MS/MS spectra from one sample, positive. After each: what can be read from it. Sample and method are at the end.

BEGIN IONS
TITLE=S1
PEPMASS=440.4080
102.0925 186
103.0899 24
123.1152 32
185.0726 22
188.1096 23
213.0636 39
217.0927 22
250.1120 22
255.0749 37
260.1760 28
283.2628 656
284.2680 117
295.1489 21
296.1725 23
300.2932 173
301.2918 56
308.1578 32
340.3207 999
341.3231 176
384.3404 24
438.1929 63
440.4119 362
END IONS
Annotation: Ion C27H54NO3+, likely [M+H]+ of C27H53NO3; structure open. This scan alone may not settle the call. Confidence 0.83. RT 7.8 min.
Structure candidates for C27H53NO3 [M+H]+, most likely first: CCCCCCCCCCCCCCCC(=O)OCCN1C(C)(C)CC(O)CC1(C)C (in silico) 0.17 | something else 0.83

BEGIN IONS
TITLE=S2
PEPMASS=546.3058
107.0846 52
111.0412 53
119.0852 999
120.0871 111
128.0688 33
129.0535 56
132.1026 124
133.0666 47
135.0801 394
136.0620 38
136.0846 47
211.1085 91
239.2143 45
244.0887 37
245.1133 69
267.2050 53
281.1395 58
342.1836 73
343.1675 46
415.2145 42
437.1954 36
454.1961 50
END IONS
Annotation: Ion formula probably C30H44NO8+. This scan alone may not settle the call. Confidence 0.79. RT 7.6 min.

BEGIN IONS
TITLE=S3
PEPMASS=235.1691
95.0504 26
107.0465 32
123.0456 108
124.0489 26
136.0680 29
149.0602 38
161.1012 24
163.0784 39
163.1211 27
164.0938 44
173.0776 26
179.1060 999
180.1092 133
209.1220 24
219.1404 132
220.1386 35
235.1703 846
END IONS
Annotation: Losses from the precursor: C4H8 to 179.1060. Likely 3,5-Ditert-butyl-4-hydroxybenzaldehyde, CC(C)(C)c1cc(C=O)cc(C(C)(C)C)c1O (C15H22O2, [M+H]+). This scan alone may not settle the call. Confidence 0.74. RT 8.5 min.
Structure candidates for C15H22O2 [M+H]+, most likely first: 3,5-Ditert-butyl-4-hydroxybenzaldehyde, CC(C)(C)c1cc(C=O)cc(C(C)(C)C)c1O 0.74 | 3,5-Di-tert-butylsalicylaldehyde, CC(C)(C)c1cc(C=O)c(O)c(C(C)(C)C)c1 0.11 | something else 0.15

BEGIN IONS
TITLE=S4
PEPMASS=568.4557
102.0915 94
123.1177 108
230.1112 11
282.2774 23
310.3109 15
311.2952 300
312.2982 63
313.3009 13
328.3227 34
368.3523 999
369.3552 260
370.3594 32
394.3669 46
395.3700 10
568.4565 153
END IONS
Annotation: Ion C33H62NO6+, likely [M+H]+ of C33H61NO6; structure open. Confidence 0.85. RT 8.4 min.
Structure candidates for C33H61NO6 [M+H]+, most likely first: CCCCCCCCCCCCCCCCCC(=O)OCCN1C(C)(C)CC(OC(=O)CCC(=O)O)CC1(C)C (in silico) 0.21 | something else 0.79

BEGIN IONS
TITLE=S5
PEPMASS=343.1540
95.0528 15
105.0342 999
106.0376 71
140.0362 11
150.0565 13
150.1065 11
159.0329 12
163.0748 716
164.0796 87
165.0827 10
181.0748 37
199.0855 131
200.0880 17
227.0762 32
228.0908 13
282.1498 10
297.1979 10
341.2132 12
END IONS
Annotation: Peaks explained: 163.0748 C10H11O2+, 105.0342 C7H5O+. Tentatively Di(propylene glycol) dibenzoate, CC(COCC(C)OC(=O)c1ccccc1)OC(=O)c1ccccc1 (C20H22O5, [M+H]+). Confidence 0.51. RT 8.5 min.
Structure candidates for C20H22O5 [M+H]+, most likely first: Di(propylene glycol) dibenzoate, CC(COCC(C)OC(=O)c1ccccc1)OC(=O)c1ccccc1 0.51 | 2-(2-benzoyloxypropoxy)propyl benzoate, CC(COC(=O)c1ccccc1)OCC(C)OC(=O)c1ccccc1 0.11 | 3-(3-benzoyloxypropoxy)propyl benzoate, O=C(OCCCOCCCOC(=O)c1ccccc1)c1ccccc1 0.07 | 2-(1-benzoyloxypropan-2-yloxy)propyl benzoate, CC(COC(=O)c1ccccc1)OC(C)COC(=O)c1ccccc1 0.06 | something else 0.25

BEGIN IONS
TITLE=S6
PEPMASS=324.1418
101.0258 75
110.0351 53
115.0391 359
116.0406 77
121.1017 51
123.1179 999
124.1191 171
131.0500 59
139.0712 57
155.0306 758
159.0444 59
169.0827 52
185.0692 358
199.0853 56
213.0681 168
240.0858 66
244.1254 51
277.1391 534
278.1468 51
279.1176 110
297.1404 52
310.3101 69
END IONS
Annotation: Small ions: 121.1017 C9H13+, 115.0391 C5H7O3+, 110.0351 C4H4N3O+. RT 7.7 min.

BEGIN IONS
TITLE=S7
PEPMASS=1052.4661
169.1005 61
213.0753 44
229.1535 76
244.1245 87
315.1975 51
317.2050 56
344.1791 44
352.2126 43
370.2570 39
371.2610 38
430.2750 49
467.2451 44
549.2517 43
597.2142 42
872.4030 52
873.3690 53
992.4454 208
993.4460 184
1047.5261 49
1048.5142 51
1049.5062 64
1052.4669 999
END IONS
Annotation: Losses from the precursor: C2H4O2 to 992.4454, C6H12O6 to 872.4030. RT 7.9 min.

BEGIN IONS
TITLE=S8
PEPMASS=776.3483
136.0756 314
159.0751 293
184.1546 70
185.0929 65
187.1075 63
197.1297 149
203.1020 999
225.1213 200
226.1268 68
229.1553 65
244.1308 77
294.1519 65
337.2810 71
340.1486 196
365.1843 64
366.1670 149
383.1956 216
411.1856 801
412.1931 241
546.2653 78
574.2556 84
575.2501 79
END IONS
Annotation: Ion C35H50N7O13+, likely [M+H]+ of C35H49N7O13; structure open. Confidence 0.86. RT 7.9 min.

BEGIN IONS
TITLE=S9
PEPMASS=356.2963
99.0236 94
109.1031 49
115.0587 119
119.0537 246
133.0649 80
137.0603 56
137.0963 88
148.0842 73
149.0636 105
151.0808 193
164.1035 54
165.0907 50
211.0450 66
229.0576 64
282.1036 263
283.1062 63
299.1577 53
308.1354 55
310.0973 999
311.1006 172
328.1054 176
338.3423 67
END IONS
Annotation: Small ions: 137.0963 C9H13O+, 137.0603 C8H9O2+. RT 8.3 min.

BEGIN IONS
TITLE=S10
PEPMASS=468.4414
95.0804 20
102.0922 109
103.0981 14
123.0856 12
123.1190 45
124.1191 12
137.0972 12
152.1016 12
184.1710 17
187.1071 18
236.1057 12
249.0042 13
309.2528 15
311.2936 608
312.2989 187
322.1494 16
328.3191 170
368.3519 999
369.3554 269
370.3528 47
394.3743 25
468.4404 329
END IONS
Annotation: Tentatively CCCCCCCCCCCCCCCCCC(=O)OCCN1C(C)(C)CC(O)CC1(C)C or a related isomer (C29H57NO3, [M+H]+). This scan alone may not settle the call. Confidence 0.64. RT 8.2 min.
Structure candidates for C29H57NO3 [M+H]+, most likely first: CCCCCCCCCCCCCCCCCC(=O)OCCN1C(C)(C)CC(O)CC1(C)C 0.64 | something else 0.36

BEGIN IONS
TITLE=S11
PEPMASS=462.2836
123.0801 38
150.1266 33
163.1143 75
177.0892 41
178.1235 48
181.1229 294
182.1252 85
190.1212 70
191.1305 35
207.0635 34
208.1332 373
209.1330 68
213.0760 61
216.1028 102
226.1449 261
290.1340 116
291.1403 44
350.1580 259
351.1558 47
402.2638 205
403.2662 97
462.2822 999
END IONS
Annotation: Losses from the precursor: C2H4O2 to 402.2638. Ion formula probably C24H41NNaO6+. Confidence 0.60. RT 8.9 min.

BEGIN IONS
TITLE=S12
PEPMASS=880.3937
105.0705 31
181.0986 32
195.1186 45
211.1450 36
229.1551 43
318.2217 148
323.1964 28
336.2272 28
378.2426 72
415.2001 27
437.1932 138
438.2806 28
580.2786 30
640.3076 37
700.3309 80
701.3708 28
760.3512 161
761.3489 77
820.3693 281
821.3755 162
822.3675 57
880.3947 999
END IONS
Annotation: Losses from the precursor: C6H12O6 to 700.3309. RT 7.7 min.

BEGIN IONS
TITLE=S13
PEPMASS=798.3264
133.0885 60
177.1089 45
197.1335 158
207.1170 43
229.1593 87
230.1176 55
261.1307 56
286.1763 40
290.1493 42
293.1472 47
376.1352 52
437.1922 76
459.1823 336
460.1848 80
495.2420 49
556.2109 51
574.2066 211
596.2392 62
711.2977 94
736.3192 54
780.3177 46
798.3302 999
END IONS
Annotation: Losses from the precursor: H2O to 780.3177. Ion C35H49N7NaO13+, likely [M+Na]+ of C35H49N7O13; structure open. Another ion of the same compound would help confirm this. Confidence 0.83. RT 7.8 min.

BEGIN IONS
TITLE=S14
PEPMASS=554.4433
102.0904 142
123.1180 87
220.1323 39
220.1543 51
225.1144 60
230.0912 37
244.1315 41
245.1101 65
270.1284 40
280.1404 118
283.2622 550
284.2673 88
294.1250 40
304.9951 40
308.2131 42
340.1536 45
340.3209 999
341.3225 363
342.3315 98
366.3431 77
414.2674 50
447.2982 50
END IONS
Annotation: Ion formula probably C32H60NO6+. This scan alone may not settle the call. Confidence 0.78. RT 8.3 min.

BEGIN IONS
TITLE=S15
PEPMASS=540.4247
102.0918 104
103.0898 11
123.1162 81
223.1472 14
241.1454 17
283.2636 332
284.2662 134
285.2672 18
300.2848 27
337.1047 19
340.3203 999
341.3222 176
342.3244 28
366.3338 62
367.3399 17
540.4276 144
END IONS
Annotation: Ion C31H58NO6+, likely [M+H]+ of C31H57NO6; structure open. Class: Fatty Acyls. Confidence 0.81. RT 8.0 min.
Structure candidates for C31H57NO6 [M+H]+, most likely first: CCCCCCCCCCCCCCCC(=O)OCCN1C(C)(C)CC(OC(=O)CCC(=O)O)CC1(C)C (in silico) 0.23 | something else 0.77

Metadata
Species: Cutibacterium acnes
Acquired on: maXis
Treatment: monoculture
Extract: methanol-water (4:1)
Strain: KPA171202
Method: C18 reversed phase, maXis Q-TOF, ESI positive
Material: culture XAD16 extract
Medium: BHI with XAD16
Setting: anaerobic
Title: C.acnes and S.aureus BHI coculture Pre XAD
